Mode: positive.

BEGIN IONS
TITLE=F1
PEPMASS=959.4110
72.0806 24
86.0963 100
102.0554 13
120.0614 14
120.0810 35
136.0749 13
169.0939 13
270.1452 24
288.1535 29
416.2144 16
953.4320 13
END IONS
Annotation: Small ions: 120.0810 C8H10N+, 102.0554 C4H8NO2+, 86.0963 C5H12N+, 72.0806 C4H10N+. Often a marker: 120.0810 (phenylalanine immonium), 86.0963 (leucine or isoleucine immonium); isomers are possible. Formula: undetermined. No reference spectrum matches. Eluted at 71.4 min.

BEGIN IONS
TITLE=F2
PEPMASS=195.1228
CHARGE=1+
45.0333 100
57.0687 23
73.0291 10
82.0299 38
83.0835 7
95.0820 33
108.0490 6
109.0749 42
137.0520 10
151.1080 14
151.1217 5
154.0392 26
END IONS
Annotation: Tentative composition C8H19O5+. Much of the strong signal is not assigned to this ion. Eluted at 105.1 min.

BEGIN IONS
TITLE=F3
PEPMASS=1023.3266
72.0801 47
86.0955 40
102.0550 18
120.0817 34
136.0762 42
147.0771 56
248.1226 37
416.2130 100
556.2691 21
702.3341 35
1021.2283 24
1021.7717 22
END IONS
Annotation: Small ions: 136.0762 C8H10NO+, 102.0550 C4H8NO2+, 86.0955 C5H12N+, 72.0801 C4H10N+. Often a marker: 136.0762 (tyrosine immonium), 86.0955 (leucine or isoleucine immonium); isomers are possible. Formula: undetermined. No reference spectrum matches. Eluted at 71.5 min.

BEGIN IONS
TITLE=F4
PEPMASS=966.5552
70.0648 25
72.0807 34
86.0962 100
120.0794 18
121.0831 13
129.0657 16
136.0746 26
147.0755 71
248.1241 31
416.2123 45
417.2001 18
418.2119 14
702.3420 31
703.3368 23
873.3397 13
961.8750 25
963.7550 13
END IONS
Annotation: Small ions: 147.0755 C5H11N2O3+, 129.0657 C5H9N2O2+, 86.0962 C5H12N+, 72.0807 C4H10N+, 70.0648 C4H8N+. Often a marker: 86.0962 (leucine or isoleucine immonium), 70.0648 (proline immonium); isomers are possible. Formula: undetermined. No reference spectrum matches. Eluted at 71.5 min.

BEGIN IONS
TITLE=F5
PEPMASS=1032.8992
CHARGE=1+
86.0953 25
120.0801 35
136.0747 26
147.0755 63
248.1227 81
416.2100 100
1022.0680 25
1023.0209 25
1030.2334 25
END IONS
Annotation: Small ions: 147.0755 C5H11N2O3+, 120.0801 C8H10N+. Often a marker: 120.0801 (phenylalanine immonium); isomers are possible. Formula: undetermined. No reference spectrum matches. Eluted at 71.9 min.

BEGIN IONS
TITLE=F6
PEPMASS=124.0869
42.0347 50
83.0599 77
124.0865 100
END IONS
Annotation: Ion formula C6H10N3+; adduct and structure open. A better scan would help confirm this. Eluted at 76.2 min.
Peak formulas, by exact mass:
124.0865: C6H10N3+ precursor
83.0599: C4H7N2+
42.0347: C2H4N+

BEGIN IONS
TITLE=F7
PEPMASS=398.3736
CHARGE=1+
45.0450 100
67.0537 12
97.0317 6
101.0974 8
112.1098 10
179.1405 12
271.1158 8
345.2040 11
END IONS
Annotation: Small ions: 67.0537 C5H7+. Formula candidates: C23H48N3O2+ (45% of fragment height). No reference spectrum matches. Eluted at 102.7 min.

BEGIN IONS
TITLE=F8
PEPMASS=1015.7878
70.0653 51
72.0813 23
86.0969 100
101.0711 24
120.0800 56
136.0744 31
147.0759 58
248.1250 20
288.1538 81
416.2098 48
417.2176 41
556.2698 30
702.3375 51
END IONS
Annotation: Small ions: 147.0759 C5H11N2O3+, 120.0800 C8H10N+, 101.0711 C4H9N2O+, 86.0969 C5H12N+, 72.0813 C4H10N+, 70.0653 C4H8N+. Often a marker: 120.0800 (phenylalanine immonium), 86.0969 (leucine or isoleucine immonium), 70.0653 (proline immonium); isomers are possible. Formula: undetermined. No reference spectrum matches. Eluted at 71.4 min.

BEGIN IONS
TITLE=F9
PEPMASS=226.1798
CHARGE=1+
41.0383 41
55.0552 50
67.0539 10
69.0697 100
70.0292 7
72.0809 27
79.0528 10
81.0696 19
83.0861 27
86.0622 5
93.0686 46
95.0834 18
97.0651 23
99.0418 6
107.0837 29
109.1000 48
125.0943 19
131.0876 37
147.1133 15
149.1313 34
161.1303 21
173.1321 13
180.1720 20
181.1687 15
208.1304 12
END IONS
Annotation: Ion formula C13H24NO2+; adduct and structure open. Eluted at 103.0 min.

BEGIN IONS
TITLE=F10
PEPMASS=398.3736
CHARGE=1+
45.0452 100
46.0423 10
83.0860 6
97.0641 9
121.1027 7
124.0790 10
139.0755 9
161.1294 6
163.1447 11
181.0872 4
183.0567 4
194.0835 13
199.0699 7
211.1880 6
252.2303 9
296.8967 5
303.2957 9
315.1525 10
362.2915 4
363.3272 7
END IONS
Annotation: Small ions: 83.0860 C6H11+. Formula candidates: C23H48N3O2+ (41% of fragment height). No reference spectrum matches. Eluted at 104.1 min.

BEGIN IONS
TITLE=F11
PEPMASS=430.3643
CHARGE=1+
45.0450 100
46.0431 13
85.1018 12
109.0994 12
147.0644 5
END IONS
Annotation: Small ions: 85.1018 C6H13+. Formula candidates: C23H48N3O4+ (65% of fragment height). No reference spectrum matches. Eluted at 78.0 min.

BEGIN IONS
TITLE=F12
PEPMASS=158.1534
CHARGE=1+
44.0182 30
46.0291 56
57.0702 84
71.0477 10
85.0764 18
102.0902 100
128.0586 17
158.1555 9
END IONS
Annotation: C9H20NO+; most likely C9H19NO as [M+H]+. No structure assigned. A better scan would help confirm this. Eluted at 104.0 min.
Peak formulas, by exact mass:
158.1555: C9H20NO+ precursor
102.0902: C5H12NO+
57.0702: C4H9+
46.0291: CH4NO+

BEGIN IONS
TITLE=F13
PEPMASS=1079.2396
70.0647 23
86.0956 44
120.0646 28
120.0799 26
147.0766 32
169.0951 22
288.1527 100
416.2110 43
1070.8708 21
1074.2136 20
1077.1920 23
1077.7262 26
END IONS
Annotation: Small ions: 120.0799 C8H10N+, 120.0646 C4H10NO3+, 86.0956 C5H12N+, 70.0647 C4H8N+. Often a marker: 120.0799 (phenylalanine immonium), 86.0956 (leucine or isoleucine immonium), 70.0647 (proline immonium); isomers are possible. Formula: undetermined. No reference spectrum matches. Eluted at 71.4 min.

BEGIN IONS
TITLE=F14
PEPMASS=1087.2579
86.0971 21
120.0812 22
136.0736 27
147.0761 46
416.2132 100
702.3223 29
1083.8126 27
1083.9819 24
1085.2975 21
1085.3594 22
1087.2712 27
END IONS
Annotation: Small ions: 147.0761 C5H11N2O3+, 120.0812 C8H10N+, 86.0971 C5H12N+. Often a marker: 120.0812 (phenylalanine immonium), 86.0971 (leucine or isoleucine immonium); isomers are possible. Formula: undetermined. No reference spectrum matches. Eluted at 71.7 min.

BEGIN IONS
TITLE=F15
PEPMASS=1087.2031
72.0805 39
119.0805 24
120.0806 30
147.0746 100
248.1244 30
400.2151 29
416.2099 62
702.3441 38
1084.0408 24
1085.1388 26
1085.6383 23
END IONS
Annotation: Small ions: 120.0806 C8H10N+, 119.0805 C4H11N2O2+, 72.0805 C4H10N+. Often a marker: 120.0806 (phenylalanine immonium); isomers are possible. Formula: undetermined. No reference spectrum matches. Eluted at 71.9 min.

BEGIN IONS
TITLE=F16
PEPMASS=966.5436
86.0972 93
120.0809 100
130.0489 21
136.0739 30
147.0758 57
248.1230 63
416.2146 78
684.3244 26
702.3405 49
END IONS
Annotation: Small ions: 147.0758 C5H11N2O3+, 130.0489 C5H8NO3+, 120.0809 C8H10N+, 86.0972 C5H12N+. Often a marker: 120.0809 (phenylalanine immonium), 86.0972 (leucine or isoleucine immonium); isomers are possible. Formula: undetermined. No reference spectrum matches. Eluted at 71.6 min.

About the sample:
Source: Homo sapiens
MS platform: 6545 Q-TOF LC/MS
Study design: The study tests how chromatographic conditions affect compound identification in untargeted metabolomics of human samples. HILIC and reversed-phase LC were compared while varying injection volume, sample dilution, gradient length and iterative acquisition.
Dose: 15 uL injection
Title: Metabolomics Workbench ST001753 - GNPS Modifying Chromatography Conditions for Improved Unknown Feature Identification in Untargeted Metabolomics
Keywords: GNPS
